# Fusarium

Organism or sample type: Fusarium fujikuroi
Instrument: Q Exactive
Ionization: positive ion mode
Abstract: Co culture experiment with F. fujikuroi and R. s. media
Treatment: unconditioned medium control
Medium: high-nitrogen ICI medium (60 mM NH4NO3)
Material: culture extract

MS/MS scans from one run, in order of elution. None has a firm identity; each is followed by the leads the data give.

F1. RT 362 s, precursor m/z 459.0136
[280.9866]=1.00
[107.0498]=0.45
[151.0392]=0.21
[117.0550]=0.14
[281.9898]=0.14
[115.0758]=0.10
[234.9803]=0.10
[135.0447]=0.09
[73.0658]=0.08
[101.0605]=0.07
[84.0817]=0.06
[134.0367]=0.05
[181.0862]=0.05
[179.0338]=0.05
Small ions: 117.0550 C5H9O3+, 115.0758 C6H11O2+, 107.0498 C7H7O+, 101.0605 C5H9O2+, 84.0817 C5H10N+. No confident formula. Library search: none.

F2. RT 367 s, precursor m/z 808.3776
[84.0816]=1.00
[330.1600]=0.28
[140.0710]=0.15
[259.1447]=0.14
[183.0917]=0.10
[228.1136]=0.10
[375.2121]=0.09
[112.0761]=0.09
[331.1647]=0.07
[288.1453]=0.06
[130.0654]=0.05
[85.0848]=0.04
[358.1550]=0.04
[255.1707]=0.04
Small ions: 140.0710 C7H10NO2+, 112.0761 C6H10NO+, 84.0816 C5H10N+. Possible markers: 84.0816 (lysine or pipecolate immonium). No confident formula. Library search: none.

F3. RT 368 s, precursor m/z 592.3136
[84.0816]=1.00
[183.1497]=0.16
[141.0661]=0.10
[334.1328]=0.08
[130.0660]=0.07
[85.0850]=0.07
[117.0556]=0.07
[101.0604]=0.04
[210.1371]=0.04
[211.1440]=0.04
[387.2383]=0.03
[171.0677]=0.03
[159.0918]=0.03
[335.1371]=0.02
Small ions: 141.0661 C6H9N2O2+, 130.0660 C9H8N+, 117.0556 C5H9O3+, 84.0816 C5H10N+. Possible markers: 84.0816 (lysine or pipecolate immonium). No confident formula. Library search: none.

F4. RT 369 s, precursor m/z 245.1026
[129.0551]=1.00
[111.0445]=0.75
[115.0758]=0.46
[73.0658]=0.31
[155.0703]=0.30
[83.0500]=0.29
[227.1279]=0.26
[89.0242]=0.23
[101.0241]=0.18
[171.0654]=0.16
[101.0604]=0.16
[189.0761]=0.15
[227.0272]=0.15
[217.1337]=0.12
Neutral losses: C6H10O5 to 83.0500. Small ions: 129.0551 C6H9O3+, 115.0758 C6H11O2+, 111.0445 C6H7O2+, 101.0604 C5H9O2+, 101.0241 C4H5O3+, 89.0242 C3H5O3+, 83.0500 C5H7O+. Candidate ion formulas, none certain: C11H17O6+ (74% of fragment height). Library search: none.

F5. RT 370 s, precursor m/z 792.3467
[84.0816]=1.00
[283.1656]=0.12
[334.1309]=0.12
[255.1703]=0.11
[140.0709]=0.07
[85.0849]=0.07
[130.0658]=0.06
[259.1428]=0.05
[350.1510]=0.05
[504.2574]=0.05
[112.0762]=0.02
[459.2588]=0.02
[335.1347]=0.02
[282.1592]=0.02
Small ions: 140.0709 C7H10NO2+, 130.0658 C9H8N+, 84.0816 C5H10N+. Possible markers: 84.0816 (lysine or pipecolate immonium). No confident formula. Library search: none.

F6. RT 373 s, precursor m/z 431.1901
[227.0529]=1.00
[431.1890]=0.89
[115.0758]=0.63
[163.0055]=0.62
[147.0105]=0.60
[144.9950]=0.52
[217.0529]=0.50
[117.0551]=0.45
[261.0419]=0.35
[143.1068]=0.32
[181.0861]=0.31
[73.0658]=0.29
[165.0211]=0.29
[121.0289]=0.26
Small ions: 117.0551 C5H9O3+, 115.0758 C6H11O2+, 73.0658 C4H9O+. No confident formula. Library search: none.

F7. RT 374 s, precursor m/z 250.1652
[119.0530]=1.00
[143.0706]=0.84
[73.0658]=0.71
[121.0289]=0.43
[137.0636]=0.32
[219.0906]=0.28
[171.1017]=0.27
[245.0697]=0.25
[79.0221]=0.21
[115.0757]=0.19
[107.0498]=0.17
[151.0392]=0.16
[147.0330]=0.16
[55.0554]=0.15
Ion formula probably C11H24NO5+. A better scan would help confirm this. Some main peaks are unassigned, so the spectrum may be mixed.

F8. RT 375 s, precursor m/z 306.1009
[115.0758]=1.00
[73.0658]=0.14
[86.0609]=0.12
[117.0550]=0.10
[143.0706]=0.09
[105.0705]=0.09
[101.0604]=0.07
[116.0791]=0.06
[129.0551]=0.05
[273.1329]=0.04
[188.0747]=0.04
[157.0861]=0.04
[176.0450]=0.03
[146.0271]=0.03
Candidate ion formulas, none certain: C12H20NO6S+ (71% of fragment height). If right, neutral C12H19NO6S, [M+H]+. Under C12H20NO6S+: fragments: 129.0551 C6H9O3+, 117.0550 C5H9O3+, 115.0758 C6H11O2+, 105.0705 C8H9+, 101.0604 C5H9O2+, 86.0609 C4H8NO+, 73.0658 C4H9O+. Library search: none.

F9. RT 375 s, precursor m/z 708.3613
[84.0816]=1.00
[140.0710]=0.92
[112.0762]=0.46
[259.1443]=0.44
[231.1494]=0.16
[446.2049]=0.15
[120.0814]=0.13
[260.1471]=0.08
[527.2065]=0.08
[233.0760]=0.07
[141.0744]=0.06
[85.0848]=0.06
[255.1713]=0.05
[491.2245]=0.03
Small ions: 140.0710 C7H10NO2+, 120.0814 C8H10N+, 112.0762 C6H10NO+, 84.0816 C5H10N+. Possible markers: 84.0816 (lysine or pipecolate immonium). No confident formula. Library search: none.

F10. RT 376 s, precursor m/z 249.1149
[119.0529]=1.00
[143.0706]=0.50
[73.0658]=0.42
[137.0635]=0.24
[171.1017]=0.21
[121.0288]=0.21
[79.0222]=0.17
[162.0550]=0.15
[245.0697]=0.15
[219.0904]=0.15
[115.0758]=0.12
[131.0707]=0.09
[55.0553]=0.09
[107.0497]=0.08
Candidate ion formulas, none certain: C11H21O4S+ (76% of fragment height). If right, neutral C11H20O4S, [M+H]+. Under C11H21O4S+: assigned ions: 171.1017 C9H15O3+, 137.0635 C5H13O2S+, 131.0707 C6H11O3+, 121.0288 C7H5O2+, 119.0529 C5H11OS+, 115.0758 C6H11O2+, 107.0497 C7H7O+, 79.0222 C2H7OS+, 73.0658 C4H9O+, 55.0553 C4H7+. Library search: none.

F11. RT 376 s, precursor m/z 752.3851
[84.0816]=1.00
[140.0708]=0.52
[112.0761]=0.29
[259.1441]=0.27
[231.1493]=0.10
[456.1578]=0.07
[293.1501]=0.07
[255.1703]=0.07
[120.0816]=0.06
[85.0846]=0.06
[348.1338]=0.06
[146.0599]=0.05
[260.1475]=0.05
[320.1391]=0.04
Small ions: 120.0816 C8H10N+, 112.0761 C6H10NO+, 84.0816 C5H10N+. Possible markers: 84.0816 (lysine or pipecolate immonium). No confident formula. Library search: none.

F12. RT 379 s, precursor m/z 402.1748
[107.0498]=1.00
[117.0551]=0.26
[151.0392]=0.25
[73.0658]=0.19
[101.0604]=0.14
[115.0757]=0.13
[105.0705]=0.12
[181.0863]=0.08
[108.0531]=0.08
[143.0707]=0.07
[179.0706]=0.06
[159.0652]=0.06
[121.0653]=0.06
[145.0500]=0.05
Candidate ion formulas, none certain: C18H28NO9+ (82% of fragment height). If right, neutral C18H24O9, [M+NH4]+. Under C18H28NO9+: peaks explained: 181.0863 C10H13O3+, 179.0706 C10H11O3+, 159.0652 C7H11O4+, 151.0392 C8H7O3+, 145.0500 C6H9O4+, 121.0653 C8H9O+, 117.0551 C5H9O3+, 115.0757 C6H11O2+, 107.0498 C7H7O+, 105.0705 C8H9+, 101.0604 C5H9O2+, 73.0658 C4H9O+. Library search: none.

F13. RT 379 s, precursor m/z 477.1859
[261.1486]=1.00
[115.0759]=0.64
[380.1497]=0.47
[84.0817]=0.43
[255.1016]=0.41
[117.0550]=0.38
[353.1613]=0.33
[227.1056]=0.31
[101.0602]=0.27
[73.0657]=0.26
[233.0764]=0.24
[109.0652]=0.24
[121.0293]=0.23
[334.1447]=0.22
Small ions: 117.0550 C5H9O3+, 115.0759 C6H11O2+, 109.0652 C7H9O+, 101.0602 C5H9O2+, 84.0817 C5H10N+, 73.0657 C4H9O+. Possible markers: 84.0817 (lysine or pipecolate immonium). Candidate ion formulas, none certain: C23H29N2O9+ (91% of fragment height). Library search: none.

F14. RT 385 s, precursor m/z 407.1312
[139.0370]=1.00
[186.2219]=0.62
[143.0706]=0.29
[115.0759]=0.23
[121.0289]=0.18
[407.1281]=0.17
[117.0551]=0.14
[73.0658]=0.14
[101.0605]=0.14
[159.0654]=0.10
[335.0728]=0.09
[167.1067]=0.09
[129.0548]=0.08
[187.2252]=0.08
Small ions: 117.0551 C5H9O3+, 115.0759 C6H11O2+, 101.0605 C5H9O2+, 73.0658 C4H9O+. No confident formula. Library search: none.

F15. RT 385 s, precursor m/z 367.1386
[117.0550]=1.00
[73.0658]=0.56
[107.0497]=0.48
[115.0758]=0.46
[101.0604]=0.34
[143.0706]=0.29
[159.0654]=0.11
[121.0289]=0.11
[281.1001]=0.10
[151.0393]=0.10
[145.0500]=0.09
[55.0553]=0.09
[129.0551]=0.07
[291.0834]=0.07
Candidate ion formulas, none certain: C18H23O8+ (80% of fragment height). If right, neutral C18H22O8, [M+H]+. Under C18H23O8+: assigned ions: 159.0654 C7H11O4+, 151.0393 C8H7O3+, 145.0500 C6H9O4+, 129.0551 C6H9O3+, 121.0289 C7H5O2+, 117.0550 C5H9O3+, 115.0758 C6H11O2+, 107.0497 C7H7O+, 101.0604 C5H9O2+, 73.0658 C4H9O+, 55.0553 C4H7+. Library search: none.

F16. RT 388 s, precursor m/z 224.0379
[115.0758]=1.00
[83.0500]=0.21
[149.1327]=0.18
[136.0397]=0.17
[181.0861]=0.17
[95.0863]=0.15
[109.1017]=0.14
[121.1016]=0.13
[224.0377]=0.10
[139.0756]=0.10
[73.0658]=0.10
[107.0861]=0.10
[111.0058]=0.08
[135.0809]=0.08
Small ions: 83.0500 C5H7O+. No confident formula. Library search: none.

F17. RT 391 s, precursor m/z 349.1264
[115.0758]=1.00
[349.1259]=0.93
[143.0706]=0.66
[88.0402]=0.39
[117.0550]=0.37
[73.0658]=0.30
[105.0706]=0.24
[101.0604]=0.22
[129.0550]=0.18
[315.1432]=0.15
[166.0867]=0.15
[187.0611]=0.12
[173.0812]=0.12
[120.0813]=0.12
Small ions: 129.0550 C6H9O3+, 120.0813 C8H10N+, 117.0550 C5H9O3+, 115.0758 C6H11O2+, 105.0706 C8H9+, 101.0604 C5H9O2+, 88.0402 C3H6NO2+. No confident formula. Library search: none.

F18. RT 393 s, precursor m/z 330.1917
[181.0863]=1.00 [C10H13O3+]
[115.0757]=0.24 [C6H11O2+]
[139.0757]=0.19 [C8H11O2+]
[155.1067]=0.18 [C9H15O2+]
[197.1175]=0.16 [C11H17O3+]
[73.0658]=0.15 [C4H9O+]
[223.0964]=0.11
[182.0896]=0.11
[101.0605]=0.11 [C5H9O2+]
[163.0754]=0.10 [C10H11O2+]
[83.0500]=0.10 [C5H7O+]
[202.1074]=0.09 [C9H16NO4+]
[117.0551]=0.09 [C5H9O3+]
[143.0707]=0.09
Ion formula probably C16H28NO6+.

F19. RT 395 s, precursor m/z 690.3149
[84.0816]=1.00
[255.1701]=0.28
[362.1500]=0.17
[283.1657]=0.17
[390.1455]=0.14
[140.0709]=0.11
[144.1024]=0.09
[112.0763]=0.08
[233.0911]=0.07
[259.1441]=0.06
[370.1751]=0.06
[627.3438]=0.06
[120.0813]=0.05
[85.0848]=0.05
Small ions: 144.1024 C7H14NO2+, 140.0709 C7H10NO2+, 120.0813 C8H10N+, 112.0763 C6H10NO+, 84.0816 C5H10N+. Possible markers: 84.0816 (lysine or pipecolate immonium). No confident formula. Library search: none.

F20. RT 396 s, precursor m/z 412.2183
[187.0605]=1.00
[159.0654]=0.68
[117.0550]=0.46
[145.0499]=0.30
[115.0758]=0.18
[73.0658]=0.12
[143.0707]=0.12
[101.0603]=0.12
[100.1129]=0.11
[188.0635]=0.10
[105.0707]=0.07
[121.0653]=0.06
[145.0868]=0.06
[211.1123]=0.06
Small ions: 145.0868 C7H13O3+, 121.0653 C8H9O+, 117.0550 C5H9O3+, 115.0758 C6H11O2+, 105.0707 C8H9+, 101.0603 C5H9O2+, 100.1129 C6H14N+. No confident formula. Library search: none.

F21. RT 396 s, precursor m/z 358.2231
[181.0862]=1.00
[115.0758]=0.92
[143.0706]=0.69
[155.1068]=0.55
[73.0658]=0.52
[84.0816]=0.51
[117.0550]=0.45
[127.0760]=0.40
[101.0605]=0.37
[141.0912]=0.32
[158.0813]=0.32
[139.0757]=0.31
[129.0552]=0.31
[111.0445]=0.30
Candidate ion formulas, none certain: C18H32NO6+ (90% of fragment height). Under C18H32NO6+: assigned ions: 181.0862 C10H13O3+, 158.0813 C7H12NO3+, 155.1068 C9H15O2+, 141.0912 C8H13O2+, 139.0757 C8H11O2+, 129.0552 C6H9O3+, 127.0760 C7H11O2+, 117.0550 C5H9O3+, 115.0758 C6H11O2+, 111.0445 C6H7O2+, 101.0605 C5H9O2+, 73.0658 C4H9O+. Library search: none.

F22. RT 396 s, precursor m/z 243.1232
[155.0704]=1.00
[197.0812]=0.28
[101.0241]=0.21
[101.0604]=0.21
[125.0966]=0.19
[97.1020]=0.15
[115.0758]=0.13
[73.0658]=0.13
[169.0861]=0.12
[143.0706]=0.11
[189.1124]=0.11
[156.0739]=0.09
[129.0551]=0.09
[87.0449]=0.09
Neutral losses: C2H6O to 197.0812. Small ions: 129.0551 C6H9O3+, 125.0966 C8H13O+, 115.0758 C6H11O2+, 101.0604 C5H9O2+, 101.0241 C4H5O3+, 97.1020 C7H13+, 87.0449 C4H7O2+. Candidate ion formulas, none certain: C12H19O5+ (85% of fragment height). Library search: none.

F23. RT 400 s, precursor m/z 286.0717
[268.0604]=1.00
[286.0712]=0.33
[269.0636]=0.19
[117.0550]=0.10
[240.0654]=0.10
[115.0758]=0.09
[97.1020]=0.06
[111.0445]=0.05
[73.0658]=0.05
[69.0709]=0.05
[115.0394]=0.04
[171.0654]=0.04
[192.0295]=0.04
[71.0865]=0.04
Candidate ion formulas, none certain: C15H12NO5+ (72% of fragment height). If right, neutral C15H11NO5, [M+H]+. Under C15H12NO5+: fragment formulas: 268.0604 C15H10NO4+, 240.0654 C14H10NO3+, 192.0295 C9H6NO4+, 115.0394 C5H7O3+, 111.0445 C6H7O2+. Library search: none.

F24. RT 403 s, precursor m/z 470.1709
[187.0870]=1.00 [C11H11N2O+]
[452.1605]=0.57 [C27H22N3O4+ loss of H2O]
[144.0814]=0.30 [C10H10N+]
[229.0974]=0.28 [C13H13N2O2+]
[268.0604]=0.26 [C15H10NO4+]
[242.0816]=0.23 [C14H12NO3+]
[143.0708]=0.22
[115.0759]=0.21 [C6H11O2+]
[117.0552]=0.21 [C5H9O3+]
[453.1650]=0.14
[410.1488]=0.13
[73.0659]=0.13 [C4H9O+]
[399.1256]=0.12 [C25H19O5+ loss of C2H5N3]
[101.0604]=0.12 [C5H9O2+]
Ion formula probably C27H24N3O5+.

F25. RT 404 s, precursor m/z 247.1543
[129.0552]=1.00 [C6H9O3+]
[111.0446]=0.28 [C6H7O2+]
[117.0551]=0.23 [C5H9O3+]
[157.0861]=0.19 [C8H13O3+ loss of C4H10O2]
[120.0660]=0.18
[141.0913]=0.18 [C8H13O2+]
[130.0584]=0.11
[73.0658]=0.08 [C4H9O+]
[105.0341]=0.07 [C7H5O+]
[102.0557]=0.07
[115.0757]=0.07 [C6H11O2+]
[83.0500]=0.07 [C5H7O+]
[101.0605]=0.06 [C5H9O2+]
[74.0610]=0.05
Ion formula probably C12H23O5+.

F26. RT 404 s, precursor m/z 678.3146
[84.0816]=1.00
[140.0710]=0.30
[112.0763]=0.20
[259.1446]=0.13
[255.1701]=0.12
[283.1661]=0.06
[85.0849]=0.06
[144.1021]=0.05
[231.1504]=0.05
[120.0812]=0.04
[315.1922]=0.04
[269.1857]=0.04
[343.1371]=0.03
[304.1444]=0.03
Small ions: 140.0710 C7H10NO2+, 112.0763 C6H10NO+, 84.0816 C5H10N+. Possible markers: 84.0816 (lysine or pipecolate immonium). No confident formula. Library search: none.

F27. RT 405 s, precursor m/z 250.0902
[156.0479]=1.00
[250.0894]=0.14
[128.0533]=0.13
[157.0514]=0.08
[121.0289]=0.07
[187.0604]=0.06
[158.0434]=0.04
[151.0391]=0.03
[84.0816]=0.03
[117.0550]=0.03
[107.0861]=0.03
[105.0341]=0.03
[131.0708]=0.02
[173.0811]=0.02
Candidate ion formulas, none certain: C13H16NO2S+ (57% of fragment height). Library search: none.

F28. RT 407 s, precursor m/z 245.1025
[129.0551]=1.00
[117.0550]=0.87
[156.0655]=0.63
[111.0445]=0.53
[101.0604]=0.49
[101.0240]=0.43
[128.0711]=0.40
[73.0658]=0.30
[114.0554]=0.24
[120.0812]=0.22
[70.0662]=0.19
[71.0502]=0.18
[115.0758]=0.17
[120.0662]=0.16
Small ions: 129.0551 C6H9O3+, 128.0711 C6H10NO2+, 120.0812 C8H10N+, 120.0662 C4H10NO3+, 117.0550 C5H9O3+, 115.0758 C6H11O2+, 114.0554 C5H8NO2+, 111.0445 C6H7O2+, 101.0604 C5H9O2+, 101.0240 C4H5O3+, 73.0658 C4H9O+. Possible markers: 120.0812 (phenylalanine immonium). No confident formula. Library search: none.

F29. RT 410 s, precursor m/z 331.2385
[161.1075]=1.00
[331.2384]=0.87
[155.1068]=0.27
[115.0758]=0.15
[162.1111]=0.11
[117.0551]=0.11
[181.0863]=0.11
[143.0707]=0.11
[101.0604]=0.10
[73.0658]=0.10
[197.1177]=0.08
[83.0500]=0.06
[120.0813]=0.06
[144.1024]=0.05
Small ions: 161.1075 C10H13N2+, 144.1024 C7H14NO2+, 120.0813 C8H10N+, 117.0551 C5H9O3+, 115.0758 C6H11O2+, 101.0604 C5H9O2+, 83.0500 C5H7O+. Candidate ion formulas, none certain: C20H31N2O2+ (56% of fragment height). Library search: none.
